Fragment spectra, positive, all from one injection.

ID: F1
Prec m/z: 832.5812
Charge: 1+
146.9820/39 <C2H5NaO4P+> | 341.3053/7 <C21H41O3+> |
489.2380/5 <C25H39NaO6P+> | 627.5352/15 |
649.5172/100 | 773.5093/18 <C43H75NaO8P+ (C3H9N lost)> |
832.5831/5 <C46H84NNaO8P+ (precursor)>
-> Tentatively the lipid PC 38:4 (C46H84NO8P, [M+Na]+). Estimated probability 0.50. RT 1235 s.

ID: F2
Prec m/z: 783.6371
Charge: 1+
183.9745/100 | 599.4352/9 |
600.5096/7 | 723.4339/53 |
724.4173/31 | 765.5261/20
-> The ion is C45H88N2O6P+. This scan alone may not settle the call. Some main peaks are unassigned, so the spectrum may be mixed. RT 1239 s.

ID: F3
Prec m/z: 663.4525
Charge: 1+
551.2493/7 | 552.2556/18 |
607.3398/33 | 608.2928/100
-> The ion is C42H64O4P+. This scan alone may not settle the call. Some main peaks are unassigned, so the spectrum may be mixed. RT 1254 s.

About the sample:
Species: Homo sapiens
Acquired on: LTQ Velos ETD
Study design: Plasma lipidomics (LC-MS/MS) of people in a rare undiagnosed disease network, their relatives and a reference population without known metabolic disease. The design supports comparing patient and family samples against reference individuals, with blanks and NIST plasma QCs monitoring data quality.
Method: LC-MS/MS lipidomics positive mode
Clinical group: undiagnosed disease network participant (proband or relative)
Material: blood plasma
Study: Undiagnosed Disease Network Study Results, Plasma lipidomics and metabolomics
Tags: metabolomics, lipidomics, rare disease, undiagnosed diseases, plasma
